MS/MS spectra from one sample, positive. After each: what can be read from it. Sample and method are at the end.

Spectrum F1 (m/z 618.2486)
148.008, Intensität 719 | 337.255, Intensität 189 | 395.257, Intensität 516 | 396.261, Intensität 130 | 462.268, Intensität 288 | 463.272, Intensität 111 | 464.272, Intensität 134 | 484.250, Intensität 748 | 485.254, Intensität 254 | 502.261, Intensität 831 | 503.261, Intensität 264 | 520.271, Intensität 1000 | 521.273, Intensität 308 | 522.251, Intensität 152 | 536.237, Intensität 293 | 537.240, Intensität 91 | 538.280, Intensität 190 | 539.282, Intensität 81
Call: Best ion formula, uncertain: C26H46NNaO10PS+. (p = 0.58). Elutes at 4.2 min.
Chance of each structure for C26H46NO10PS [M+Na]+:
CC(CCC(=O)NCCS(=O)(=O)O)C1CCC2C3C(O)CC4CC(OP(=O)(O)O)CCC4(C)C3CC(O)C12C, p=15%
something else, p=85%
Assigned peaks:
148.008 = C4H6NO3S+

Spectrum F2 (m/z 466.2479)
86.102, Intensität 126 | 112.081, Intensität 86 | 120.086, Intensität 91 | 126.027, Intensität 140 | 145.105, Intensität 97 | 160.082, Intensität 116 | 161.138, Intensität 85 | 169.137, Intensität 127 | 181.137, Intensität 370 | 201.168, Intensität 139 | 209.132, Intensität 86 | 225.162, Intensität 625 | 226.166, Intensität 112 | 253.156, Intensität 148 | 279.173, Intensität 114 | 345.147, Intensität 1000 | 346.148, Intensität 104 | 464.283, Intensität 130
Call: Unknown. Elutes at 4.7 min.

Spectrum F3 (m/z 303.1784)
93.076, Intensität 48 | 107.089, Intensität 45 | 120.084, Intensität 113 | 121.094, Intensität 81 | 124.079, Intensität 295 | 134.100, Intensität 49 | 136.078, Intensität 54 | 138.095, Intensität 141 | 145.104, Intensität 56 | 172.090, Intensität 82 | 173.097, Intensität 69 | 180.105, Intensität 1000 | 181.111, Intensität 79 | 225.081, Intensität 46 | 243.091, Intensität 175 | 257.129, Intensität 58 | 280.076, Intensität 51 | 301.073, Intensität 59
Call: Best ion formula, uncertain: C11H23N6O4+. The call may need more than this one scan. Much of the strong signal is not assigned to this ion. Elutes at 3.9 min.

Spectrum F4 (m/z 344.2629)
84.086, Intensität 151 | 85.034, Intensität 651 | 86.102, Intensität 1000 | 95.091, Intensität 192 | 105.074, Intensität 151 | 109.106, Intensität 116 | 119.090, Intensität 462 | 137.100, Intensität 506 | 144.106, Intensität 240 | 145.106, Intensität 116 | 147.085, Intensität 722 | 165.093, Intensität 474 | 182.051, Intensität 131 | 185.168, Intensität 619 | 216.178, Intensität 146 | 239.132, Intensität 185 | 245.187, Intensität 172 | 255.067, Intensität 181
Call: Not annotated. Elutes at 3.6 min.

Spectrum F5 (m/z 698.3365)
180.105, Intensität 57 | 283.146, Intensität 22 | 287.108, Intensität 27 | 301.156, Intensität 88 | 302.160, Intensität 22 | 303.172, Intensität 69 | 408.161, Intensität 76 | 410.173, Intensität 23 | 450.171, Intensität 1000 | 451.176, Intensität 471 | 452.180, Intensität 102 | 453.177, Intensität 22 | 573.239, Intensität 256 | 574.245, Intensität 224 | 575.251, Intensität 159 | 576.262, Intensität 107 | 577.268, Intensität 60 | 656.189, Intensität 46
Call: Candidate ion formulas, none certain: C34H53NO12P+, score 0.09. Elutes at 4.4 min.

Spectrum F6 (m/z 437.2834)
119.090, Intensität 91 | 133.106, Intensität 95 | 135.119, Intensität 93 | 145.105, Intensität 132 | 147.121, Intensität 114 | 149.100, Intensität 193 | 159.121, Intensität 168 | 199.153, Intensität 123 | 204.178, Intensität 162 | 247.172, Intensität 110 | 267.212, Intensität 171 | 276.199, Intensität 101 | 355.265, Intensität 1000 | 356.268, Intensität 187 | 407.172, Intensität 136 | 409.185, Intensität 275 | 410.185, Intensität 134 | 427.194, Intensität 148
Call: Best ion formula, uncertain: C27H42KO2+. This ion alone may not settle the call. Much of the strong signal is not assigned to this ion. Elutes at 5.5 min.

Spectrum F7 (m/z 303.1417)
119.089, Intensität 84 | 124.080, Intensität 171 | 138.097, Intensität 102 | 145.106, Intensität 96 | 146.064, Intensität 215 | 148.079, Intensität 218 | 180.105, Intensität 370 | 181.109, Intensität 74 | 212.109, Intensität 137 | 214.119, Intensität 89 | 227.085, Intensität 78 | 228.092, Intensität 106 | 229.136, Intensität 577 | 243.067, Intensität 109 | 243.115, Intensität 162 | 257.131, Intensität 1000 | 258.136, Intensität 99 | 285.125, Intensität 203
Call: Best ion formula, uncertain: C13H23N2O4S+. This scan alone may not settle the call. (p = 0.70). Elutes at 4.2 min.
Assigned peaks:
119.089 = C6H15S+
145.106 = C8H17S+
146.064 = C6H12NOS+
148.079 = C6H14NOS+
227.085 = C10H15N2O2S+ (C3H8O2 lost)
257.131 = C12H21N2O2S+ (CH2O2 lost)

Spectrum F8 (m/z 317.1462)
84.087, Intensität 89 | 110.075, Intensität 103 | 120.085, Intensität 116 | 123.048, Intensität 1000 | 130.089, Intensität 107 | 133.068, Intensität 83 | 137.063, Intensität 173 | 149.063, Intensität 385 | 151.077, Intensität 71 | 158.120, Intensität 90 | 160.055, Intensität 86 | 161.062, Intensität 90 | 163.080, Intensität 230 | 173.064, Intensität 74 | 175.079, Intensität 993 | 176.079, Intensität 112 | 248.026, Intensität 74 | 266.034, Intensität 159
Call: Best ion formula, uncertain: C15H22N2NaO4+. This ion alone may not settle the call. Much of the strong signal is not assigned to this ion. Elutes at 3.2 min.

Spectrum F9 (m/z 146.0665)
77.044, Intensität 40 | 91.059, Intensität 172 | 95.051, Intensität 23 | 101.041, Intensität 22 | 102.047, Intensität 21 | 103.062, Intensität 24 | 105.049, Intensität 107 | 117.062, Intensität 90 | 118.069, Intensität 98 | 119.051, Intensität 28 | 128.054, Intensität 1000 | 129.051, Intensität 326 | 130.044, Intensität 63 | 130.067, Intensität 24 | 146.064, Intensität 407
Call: Likely formula C6H11NOS ([M+H]+, ion C6H12NOS+). (p = 0.88). Elutes at 3.2 min.
Assigned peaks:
91.059 = C4H11S+ (C2HNO lost)
118.069 = C5H12NS+ (CO lost)
128.054 = C6H10NS+ (H2O lost)
146.064 = C6H12NOS+ precursor

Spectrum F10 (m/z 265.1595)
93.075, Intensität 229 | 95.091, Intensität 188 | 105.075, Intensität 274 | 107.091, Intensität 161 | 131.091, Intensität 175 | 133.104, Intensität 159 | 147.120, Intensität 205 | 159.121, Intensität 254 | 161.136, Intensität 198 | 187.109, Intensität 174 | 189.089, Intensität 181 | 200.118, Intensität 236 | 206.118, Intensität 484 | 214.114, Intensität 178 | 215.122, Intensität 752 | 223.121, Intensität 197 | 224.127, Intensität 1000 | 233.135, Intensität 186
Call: Mass differences fit CH4O to 233.135. Elutes at 5.3 min.

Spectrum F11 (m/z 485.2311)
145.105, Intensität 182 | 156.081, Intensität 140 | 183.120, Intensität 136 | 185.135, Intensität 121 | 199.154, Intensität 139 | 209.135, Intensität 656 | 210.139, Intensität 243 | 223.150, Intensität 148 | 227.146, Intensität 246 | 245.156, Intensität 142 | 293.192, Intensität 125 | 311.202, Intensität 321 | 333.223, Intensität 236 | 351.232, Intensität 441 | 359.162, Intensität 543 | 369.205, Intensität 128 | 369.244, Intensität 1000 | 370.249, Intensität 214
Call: Best ion formula, uncertain: C24H38O8P+. Class: Steroids and steroid derivatives. (p = 0.82). Elutes at 4.6 min.
Assigned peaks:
183.120 = C14H15+
209.135 = C16H17+
223.150 = C17H19+
227.146 = C16H19O+
245.156 = C16H21O2+
293.192 = C21H25O+
333.223 = C17H34O4P+
359.162 = C17H28O6P+
369.205 = C16H34O7P+

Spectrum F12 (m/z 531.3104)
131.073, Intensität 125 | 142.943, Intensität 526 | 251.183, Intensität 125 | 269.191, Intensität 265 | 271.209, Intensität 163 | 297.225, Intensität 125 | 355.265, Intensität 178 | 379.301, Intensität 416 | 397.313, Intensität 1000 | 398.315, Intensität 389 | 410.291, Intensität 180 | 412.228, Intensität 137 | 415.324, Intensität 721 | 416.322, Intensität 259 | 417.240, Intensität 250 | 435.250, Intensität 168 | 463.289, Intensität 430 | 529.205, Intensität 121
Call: Best ion formula, uncertain: C27H48O8P+. Elutes at 4.8 min.

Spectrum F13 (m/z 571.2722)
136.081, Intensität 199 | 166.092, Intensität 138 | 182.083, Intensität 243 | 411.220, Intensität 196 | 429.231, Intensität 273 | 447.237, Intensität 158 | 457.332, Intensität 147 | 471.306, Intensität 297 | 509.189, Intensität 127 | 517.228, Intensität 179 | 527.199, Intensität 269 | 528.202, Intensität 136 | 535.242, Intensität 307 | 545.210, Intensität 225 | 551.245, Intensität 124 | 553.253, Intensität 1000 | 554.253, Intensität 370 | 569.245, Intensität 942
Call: Best ion formula, uncertain: C27H48KO8S+. This ion alone may not settle the call. Elutes at 5.0 min.

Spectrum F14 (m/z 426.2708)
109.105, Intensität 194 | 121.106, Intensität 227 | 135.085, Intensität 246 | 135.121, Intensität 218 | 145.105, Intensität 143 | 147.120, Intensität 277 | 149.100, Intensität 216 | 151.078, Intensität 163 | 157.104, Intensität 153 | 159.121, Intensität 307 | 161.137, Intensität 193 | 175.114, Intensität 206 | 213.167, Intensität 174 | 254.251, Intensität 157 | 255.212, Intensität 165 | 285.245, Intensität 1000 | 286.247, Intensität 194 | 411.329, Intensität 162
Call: Candidate ion formulas, none certain: C23H40NO4S+, score 0.13. Elutes at 6.1 min.

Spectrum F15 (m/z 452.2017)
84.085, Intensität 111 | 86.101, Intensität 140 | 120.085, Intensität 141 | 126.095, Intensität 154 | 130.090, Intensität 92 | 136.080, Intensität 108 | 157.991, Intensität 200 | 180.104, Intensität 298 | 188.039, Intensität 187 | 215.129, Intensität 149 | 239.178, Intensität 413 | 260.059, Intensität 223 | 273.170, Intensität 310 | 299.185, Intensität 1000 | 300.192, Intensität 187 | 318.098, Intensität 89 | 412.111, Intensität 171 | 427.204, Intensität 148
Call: Candidate ion formulas, none certain: C25H30N3O3S+, score 0.23. Elutes at 3.6 min.

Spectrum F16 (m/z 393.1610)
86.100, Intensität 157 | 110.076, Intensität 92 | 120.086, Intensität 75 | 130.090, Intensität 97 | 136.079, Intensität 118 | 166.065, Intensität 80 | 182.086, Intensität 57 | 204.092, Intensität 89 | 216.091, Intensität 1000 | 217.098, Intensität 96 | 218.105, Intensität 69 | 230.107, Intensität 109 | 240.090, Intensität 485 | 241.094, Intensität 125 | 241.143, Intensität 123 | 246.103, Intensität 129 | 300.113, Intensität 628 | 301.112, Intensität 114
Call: Candidate ion formulas, none certain: C18H25N4O4S+, score 0.10. Elutes at 3.2 min.

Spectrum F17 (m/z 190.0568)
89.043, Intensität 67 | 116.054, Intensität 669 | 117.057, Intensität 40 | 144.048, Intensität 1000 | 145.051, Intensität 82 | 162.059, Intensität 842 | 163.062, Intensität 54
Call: Likely formula C7H11NO3S ([M+H]+, ion C7H12NO3S+). (p = 0.89). Elutes at 3.8 min.
Assigned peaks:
89.043 = C4H9S+
116.054 = C5H10NS+ (C2H2O3 lost)
144.048 = C6H10NOS+ (CH2O2 lost)
162.059 = C6H12NO2S+ (CO lost)

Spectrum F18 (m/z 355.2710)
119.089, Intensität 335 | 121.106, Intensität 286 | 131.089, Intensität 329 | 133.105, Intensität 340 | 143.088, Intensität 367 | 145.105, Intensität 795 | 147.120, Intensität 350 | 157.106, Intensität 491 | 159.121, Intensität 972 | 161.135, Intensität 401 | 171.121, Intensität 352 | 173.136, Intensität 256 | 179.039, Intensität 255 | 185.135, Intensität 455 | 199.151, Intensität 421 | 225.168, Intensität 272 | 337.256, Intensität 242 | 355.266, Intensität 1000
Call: Candidate ion formulas, none certain: C21H39O2S+, score 0.20. Elutes at 5.2 min.

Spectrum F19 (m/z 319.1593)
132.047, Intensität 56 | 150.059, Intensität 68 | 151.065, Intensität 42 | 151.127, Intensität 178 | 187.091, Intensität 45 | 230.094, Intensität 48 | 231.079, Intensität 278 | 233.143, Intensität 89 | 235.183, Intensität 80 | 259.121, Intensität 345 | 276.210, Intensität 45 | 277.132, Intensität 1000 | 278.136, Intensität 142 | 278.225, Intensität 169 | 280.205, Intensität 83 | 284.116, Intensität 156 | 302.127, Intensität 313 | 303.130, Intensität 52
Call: Likely metal adduct ion. (p = 0.55). Elutes at 3.0 min.

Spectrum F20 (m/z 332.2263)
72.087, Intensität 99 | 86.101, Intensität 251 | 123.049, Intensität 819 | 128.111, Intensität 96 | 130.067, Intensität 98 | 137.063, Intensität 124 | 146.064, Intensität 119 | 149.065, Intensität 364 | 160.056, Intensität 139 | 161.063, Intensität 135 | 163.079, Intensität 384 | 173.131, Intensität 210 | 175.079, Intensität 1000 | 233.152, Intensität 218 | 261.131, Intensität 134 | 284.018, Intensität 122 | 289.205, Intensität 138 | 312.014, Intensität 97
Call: Candidate ion formulas, none certain: C17H34NO3S+, score 0.48. Elutes at 3.2 min.

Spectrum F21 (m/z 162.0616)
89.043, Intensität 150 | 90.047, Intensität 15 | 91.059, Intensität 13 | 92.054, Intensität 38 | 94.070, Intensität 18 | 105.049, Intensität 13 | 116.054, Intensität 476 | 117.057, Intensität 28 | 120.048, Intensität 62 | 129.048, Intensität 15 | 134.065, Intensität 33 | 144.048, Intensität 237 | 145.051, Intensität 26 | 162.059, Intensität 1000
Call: Likely formula C6H11NO2S ([M+H]+, ion C6H12NO2S+). (p = 0.85). Elutes at 3.5 min.
Assigned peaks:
89.043 = C4H9S+ (C2H3NO2 lost)
92.054 = C3H10NS+ (C3H2O2 lost)
116.054 = C5H10NS+ (CH2O2 lost)
120.048 = C4H10NOS+ (C2H2O lost)
134.065 = C5H12NOS+ (CO lost)
144.048 = C6H10NOS+ (H2O lost)
162.059 = C6H12NO2S+ precursor

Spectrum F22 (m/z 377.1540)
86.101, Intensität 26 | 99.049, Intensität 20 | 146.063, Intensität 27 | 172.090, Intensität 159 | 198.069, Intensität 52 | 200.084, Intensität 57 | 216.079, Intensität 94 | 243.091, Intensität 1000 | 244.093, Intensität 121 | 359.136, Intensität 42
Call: Candidate ion formulas, none certain: C19H25N2O4S+, score 0.34. Elutes at 3.2 min.

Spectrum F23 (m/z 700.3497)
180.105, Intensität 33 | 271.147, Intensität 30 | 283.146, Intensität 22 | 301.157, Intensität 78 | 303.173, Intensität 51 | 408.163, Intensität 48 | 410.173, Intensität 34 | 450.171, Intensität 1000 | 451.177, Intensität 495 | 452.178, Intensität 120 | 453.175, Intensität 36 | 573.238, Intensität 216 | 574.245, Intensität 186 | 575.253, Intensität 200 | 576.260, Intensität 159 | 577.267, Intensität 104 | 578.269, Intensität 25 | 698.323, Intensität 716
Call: Unassigned. Elutes at 4.4 min.

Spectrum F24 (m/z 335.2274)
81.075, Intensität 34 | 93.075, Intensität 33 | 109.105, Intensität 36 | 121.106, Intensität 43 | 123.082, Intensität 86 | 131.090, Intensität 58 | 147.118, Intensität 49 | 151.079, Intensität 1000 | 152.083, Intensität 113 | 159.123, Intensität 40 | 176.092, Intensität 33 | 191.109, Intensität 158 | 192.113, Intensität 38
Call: Candidate ion formulas, none certain: C17H35O4S+, score 0.27. Elutes at 6.0 min.

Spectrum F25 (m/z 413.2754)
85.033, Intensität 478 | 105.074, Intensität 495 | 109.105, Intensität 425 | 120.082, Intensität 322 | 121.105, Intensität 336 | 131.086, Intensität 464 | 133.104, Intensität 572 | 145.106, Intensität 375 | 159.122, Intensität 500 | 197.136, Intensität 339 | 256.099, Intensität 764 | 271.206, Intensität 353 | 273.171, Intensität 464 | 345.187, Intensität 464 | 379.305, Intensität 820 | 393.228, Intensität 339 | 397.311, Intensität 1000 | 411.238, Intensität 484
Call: Not annotated. Elutes at 4.8 min.

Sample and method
Species: Mus musculus
Mass spectrometer: impact
Sample: material: feces; time: day 35 post-infection; extract: 50% methanol; health: Chagas disease (infected); infection phase: post; method: LC-MS C18 positive ESI, maXis Impact; treatment: Trypanosoma cruzi infection (CL+Luc); latitude and longitude as deposited: 32.84 N, 117.26 W
